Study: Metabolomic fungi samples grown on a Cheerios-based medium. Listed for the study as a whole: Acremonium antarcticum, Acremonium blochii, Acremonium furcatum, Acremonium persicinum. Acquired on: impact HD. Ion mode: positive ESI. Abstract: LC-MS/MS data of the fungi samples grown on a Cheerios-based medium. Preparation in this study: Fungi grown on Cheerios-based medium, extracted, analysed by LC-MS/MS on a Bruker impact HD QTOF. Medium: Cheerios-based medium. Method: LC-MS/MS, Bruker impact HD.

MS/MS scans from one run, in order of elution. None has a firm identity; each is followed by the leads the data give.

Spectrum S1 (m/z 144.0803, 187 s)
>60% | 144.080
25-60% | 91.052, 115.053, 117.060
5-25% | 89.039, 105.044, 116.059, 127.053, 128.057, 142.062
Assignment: Composition C10H10N+; not identified further. Possibly formed in the source.

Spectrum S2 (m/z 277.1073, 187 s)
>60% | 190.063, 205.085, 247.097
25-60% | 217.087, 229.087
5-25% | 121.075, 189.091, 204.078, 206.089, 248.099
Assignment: Likely formula C15H16O5 ([M+H]+, ion C15H17O5+).

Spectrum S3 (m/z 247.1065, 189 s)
>60% | 220.097 [C12H14NO3+ loss of HCN]
5-25% | 151.075 [C9H11O2+ loss of C4H4N2O], 161.083 [C10H11NO+•], 163.076 [C10H11O2+ loss of C3H4N2O], 177.078 [C10H11NO2+•], 191.070 [C11H11O3+ loss of C2H4N2], 192.102 [C11H14NO2+ loss of C2HNO], 205.073 [C11H11NO3+•], 217.061 [C11H9N2O3+ loss of C2H6], 221.100
Assignment: Tentatively COc1ccc(OC)c2c1CCN(CC#N)C2=O or a related isomer (C13H14N2O3, [M+H]+). Estimated probability 0.50.
Possible structures for C13H14N2O3 [M+H]+ (probability): 32% COc1ccc(OC)c2c1CCN(CC#N)C2=O; 68% other

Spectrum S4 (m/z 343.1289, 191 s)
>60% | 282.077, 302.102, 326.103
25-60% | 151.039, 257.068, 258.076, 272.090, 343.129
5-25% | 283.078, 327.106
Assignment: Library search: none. Formula candidates: C13H24N2NaO5S+ (score 0.25, explains 69%); C16H21ClN4NaO+ (score 0.19, explains 72%). Losses from the precursor: NH3 to 326.103.

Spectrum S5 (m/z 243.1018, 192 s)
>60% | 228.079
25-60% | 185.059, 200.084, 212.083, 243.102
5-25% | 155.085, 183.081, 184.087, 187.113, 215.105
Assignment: Tentative composition C15H15O3+. This ion alone may not settle the call.

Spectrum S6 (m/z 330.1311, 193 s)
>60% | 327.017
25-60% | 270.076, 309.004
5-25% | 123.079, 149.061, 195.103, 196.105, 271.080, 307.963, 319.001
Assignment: Composition C16H21NNaO5+; not identified further. This ion alone may not settle the call. Some main peaks are unassigned, so the spectrum may be mixed.

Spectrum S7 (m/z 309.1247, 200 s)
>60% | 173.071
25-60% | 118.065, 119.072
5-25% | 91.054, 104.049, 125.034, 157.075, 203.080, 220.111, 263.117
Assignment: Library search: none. No confident formula. Low-mass fragments fit 157.075 C10H9N2+, 125.034 C5H5N2O2+, 118.065 C8H8N+, 104.049 C7H6N+, 91.054 C7H7+.

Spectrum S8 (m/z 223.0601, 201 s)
>60% | 223.060 [C11H11O5+ precursor]
25-60% | 137.023 [C7H5O3+ loss of C4H6O2], 177.054 [C10H9O3+ loss of CH2O2]
5-25% | 105.068, 119.084, 155.031, 180.041 [C9H8O4+•], 207.058
<5% | 68.997 [C3HO2+ loss of C8H10O3], 163.039 [C9H7O3+ loss of C2H4O2]
Assignment: Likely formula C11H10O5 ([M+H]+, ion C11H11O5+). Estimated probability 0.77.

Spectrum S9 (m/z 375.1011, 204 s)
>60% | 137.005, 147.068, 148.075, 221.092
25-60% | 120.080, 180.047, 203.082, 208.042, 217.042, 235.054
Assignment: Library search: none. Formula candidates: C18H19N2O5S+ (score 0.36, explains 91%). Low-mass fragments fit 120.080 C8H10N+.

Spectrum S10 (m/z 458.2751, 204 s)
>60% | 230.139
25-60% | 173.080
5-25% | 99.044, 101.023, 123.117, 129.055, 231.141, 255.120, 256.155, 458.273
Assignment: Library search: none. No confident formula. Low-mass fragments fit 123.117 C9H15+, 101.023 C4H5O3+, 99.044 C5H7O2+.

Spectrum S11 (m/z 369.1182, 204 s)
>60% | 237.076 [C12H13O5+ loss of C5H8O4]
25-60% | 191.070 [C11H11O3+ loss of C6H10O6], 369.119 [C17H21O9+ precursor]
5-25% | 192.073, 220.072, 221.080 [C12H13O4+ loss of C5H8O5], 238.078
<5% | 203.080
Assignment: Likely formula C17H20O9 ([M+H]+, ion C17H21O9+). Estimated probability 0.79.

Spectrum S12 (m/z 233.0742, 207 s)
>60% | 113.016 [C4H5N2S+ loss of C8H8O], 191.065
25-60% | 135.027 [C8H7S+ loss of C4H6N2O], 233.074 [C12H13N2OS+ precursor]
5-25% | 91.054 [C7H7+ loss of C5H6N2OS], 105.069 [C8H9+ loss of C4H4N2OS], 115.011, 164.050, 192.068, 205.050
Assignment: Tentative composition C12H13N2OS+. Estimated probability 0.61.

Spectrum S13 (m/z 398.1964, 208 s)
>60% | 179.070 [C10H11O3+]
25-60% | 308.129
5-25% | 121.064 [C8H9O+], 130.064 [C9H8N+], 149.062, 151.075 [C9H11O2+], 180.073, 232.133 [C14H18NO2+ loss of C9H10O3], 290.116, 309.133
Assignment: Tentative composition C23H28NO5+. Estimated probability 0.57.

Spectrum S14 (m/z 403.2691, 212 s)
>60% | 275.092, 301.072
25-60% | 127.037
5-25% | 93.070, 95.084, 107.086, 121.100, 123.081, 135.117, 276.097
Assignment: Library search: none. No confident formula. Low-mass fragments fit 135.117 C10H15+, 121.100 C9H13+, 107.086 C8H11+, 93.070 C7H9+.

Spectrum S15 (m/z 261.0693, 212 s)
>60% | 185.070 [C11H9N2O+ loss of C2H4OS], 213.066
5-25% | 186.073, 214.071
<5% | 205.050
Assignment: Likely formula C13H12N2O2S ([M+H]+, ion C13H13N2O2S+). Estimated probability 0.77.

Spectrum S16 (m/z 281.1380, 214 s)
>60% | 175.075 [C11H11O2+ loss of C4H10O3], 188.082 [C12H12O2+•], 189.090 [C12H13O2+ loss of C3H8O3], 191.106 [C12H15O2+ loss of C3H6O3], 219.101 [C13H15O3+ loss of C2H6O2], 227.107, 234.057
25-60% | 203.071, 204.078 [C12H12O3+•], 217.122 [C14H17O2+ loss of CH2O2 + H2O]
Assignment: Likely formula C15H20O5 ([M+H]+, ion C15H21O5+). Estimated probability 0.73.
Possible structures for C15H20O5 [M+H]+ (probability): 14% CC(C)C1CCC2=C(C(=O)OC2)C1C=C(CO)C(=O)O; 86% other

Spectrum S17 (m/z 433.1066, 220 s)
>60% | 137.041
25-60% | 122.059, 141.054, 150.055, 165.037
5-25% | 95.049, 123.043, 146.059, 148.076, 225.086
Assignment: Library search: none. No confident formula. Low-mass fragments fit 95.049 C6H7O+.

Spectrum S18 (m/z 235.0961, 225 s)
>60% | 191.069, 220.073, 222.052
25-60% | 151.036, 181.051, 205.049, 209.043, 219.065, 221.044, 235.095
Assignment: Likely formula C13H14O4 ([M+H]+, ion C13H15O4+). Some main peaks are unassigned, so the spectrum may be mixed.

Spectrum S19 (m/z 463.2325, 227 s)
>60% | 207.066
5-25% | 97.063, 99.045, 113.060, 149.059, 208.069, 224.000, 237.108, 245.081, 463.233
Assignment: Tentative composition C25H35O8+.

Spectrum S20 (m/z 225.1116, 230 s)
>60% | 179.070 [C10H11O3+ loss of C2H6O]
25-60% | 164.047 [C9H8O3+•]
5-25% | 105.071, 121.102, 123.079, 133.063, 136.051 [C8H8O2+•], 151.075 [C9H11O2+ loss of C3H6O2], 161.059 [C10H9O2+ loss of C2H8O2], 180.072
Assignment: Likely formula C12H16O4 ([M+H]+, ion C12H17O4+). Estimated probability 0.83.

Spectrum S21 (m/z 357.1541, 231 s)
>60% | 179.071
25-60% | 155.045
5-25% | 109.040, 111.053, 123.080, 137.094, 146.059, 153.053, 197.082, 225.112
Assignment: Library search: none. No confident formula. Losses from the precursor: C5H8O4 to 225.112. Low-mass fragments fit 155.045 C6H7N2O3+.

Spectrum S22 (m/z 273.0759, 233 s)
>60% | 203.071, 217.087, 231.065 [C13H11O4+ loss of C2H2O], 245.081 [C14H13O4+ loss of CO]
25-60% | 151.038 [C8H7O3+ loss of C7H6O2], 175.074 [C11H11O2+ loss of C4H2O3], 214.062 [C13H10O3+•], 227.069 [C14H11O3+ loss of CH2O2], 230.056 [C13H10O4+•], 273.075 [C15H13O5+ precursor]
Assignment: Likely formula C15H12O5 ([M+H]+, ion C15H13O5+). Estimated probability 0.84.

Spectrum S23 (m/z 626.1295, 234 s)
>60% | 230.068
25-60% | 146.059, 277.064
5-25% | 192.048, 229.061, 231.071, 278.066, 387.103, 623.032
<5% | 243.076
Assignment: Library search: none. Formula candidates: C28H29NNaO12S+ (score 0.29, explains 88%).

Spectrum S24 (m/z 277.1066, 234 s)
>60% | 217.085 [C13H13O3+ loss of C2H4O2]
5-25% | 157.063, 162.126, 174.068 [C11H10O2+•], 186.067 [C12H10O2+•], 188.107, 190.062 [C11H10O3+•], 202.063, 205.086 [C12H13O3+ loss of C3H4O2], 247.095 [C14H15O4+ loss of CH2O]
Assignment: Likely formula C15H16O5 ([M+H]+, ion C15H17O5+). Estimated probability 0.79.

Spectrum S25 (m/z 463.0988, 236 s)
>60% | 146.060 [C9H8NO+], 305.092 [C18H13N2O3+ loss of C3H10O3S2], 306.099
25-60% | 133.028 [C8H5O2+], 147.066, 153.036 [C8H9OS+], 176.070 [C10H10NO2+], 229.061, 230.068
5-25% | 174.055 [C10H8NO2+]
Assignment: Likely formula C21H22N2O6S2 ([M+H]+, ion C21H23N2O6S2+). Estimated probability 0.75.

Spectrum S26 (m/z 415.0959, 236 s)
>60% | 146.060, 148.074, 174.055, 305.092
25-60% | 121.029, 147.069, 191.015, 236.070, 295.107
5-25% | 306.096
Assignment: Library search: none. No confident formula.

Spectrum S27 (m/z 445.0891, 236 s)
>60% | 305.093 [C15H17N2O3S+ loss of C6H4O2S], 306.099 [C18H14N2O3+•]
25-60% | 146.060 [C9H8NO+], 147.066
5-25% | 148.075 [C9H10NO+], 160.040 [C9H6NO2+], 174.056, 178.033, 278.105 [C17H14N2O2+•], 307.101
Assignment: Tentative composition C21H21N2O5S2+. This ion alone may not settle the call. Estimated probability 0.58.

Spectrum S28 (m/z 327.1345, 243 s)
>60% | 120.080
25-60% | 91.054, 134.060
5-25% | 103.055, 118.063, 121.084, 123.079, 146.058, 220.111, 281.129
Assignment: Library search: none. No confident formula. Losses from the precursor: CH2O2 to 281.129. Low-mass fragments fit 120.080 C8H10N+, 91.054 C7H7+.

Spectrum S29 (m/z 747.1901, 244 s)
>60% | 487.008 [C19H12NaO14+]
25-60% | 489.005
5-25% | 133.025, 181.085 [C10H13O3+], 195.099 [C9H16NaO3+], 237.113, 253.104 [C11H18NaO5+], 255.122 [C13H19O5+], 267.120 [C12H20NaO5+], 488.013
Assignment: Tentative composition C36H36NaO16+. This scan alone may not settle the call. Estimated probability 0.88.
Possible structures for C18H18O8 [2M+Na]+ (probability): 30% methyl asterrate, COC(=O)c1cc(O)cc(OC)c1Oc1cc(C)cc(O)c1C(=O)OC; 3% Pestalotether D, COC(=O)c1cc(OC)cc(O)c1Oc1cc(C)cc(O)c1C(=O)OC; 3% Pestalotether E, COC(=O)c1cc(OC)cc(Oc2cc(C)cc(O)c2C(=O)OC)c1O; 64% other

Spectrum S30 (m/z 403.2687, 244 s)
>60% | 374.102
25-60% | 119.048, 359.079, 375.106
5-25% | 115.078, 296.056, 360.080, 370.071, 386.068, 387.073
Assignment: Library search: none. No confident formula.

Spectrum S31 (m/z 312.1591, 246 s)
>60% | 105.070 [C8H9+], 220.097 [C12H14NO3+ loss of C7H8], 312.160 [C19H22NO3+ precursor]
25-60% | 206.081 [C11H12NO3+ loss of C8H10], 208.097 [C11H14NO3+ loss of C8H8]
5-25% | 79.053 [C6H7+], 151.073, 178.051, 191.070 [C11H11O3+ loss of C8H11N], 193.074 [C10H11NO3+•]
Assignment: Likely formula C19H21NO3 ([M+H]+, ion C19H22NO3+). Estimated probability 0.83.

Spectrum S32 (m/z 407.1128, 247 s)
>60% | 336.098 [C20H16O5+•], 337.106 [C20H17O5+ loss of C3H2O2], 379.117 [C22H19O6+ loss of CO], 407.113 [C23H19O7+ precursor]
25-60% | 231.065 [C13H11O4+ loss of C10H8O3], 321.075 [C19H13O5+ loss of C4H6O2], 365.102 [C21H17O6+ loss of C2H2O]
5-25% | 285.077, 338.111, 380.121
Assignment: Tentative composition C23H19O7+. Estimated probability 0.87.

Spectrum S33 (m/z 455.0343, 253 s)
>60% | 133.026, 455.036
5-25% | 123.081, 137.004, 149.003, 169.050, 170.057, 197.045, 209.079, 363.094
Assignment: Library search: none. No confident formula.

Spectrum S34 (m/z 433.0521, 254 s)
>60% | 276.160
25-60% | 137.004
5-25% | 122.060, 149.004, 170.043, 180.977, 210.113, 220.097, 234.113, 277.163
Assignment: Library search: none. No confident formula. Low-mass fragments fit 122.060 C7H8NO+.
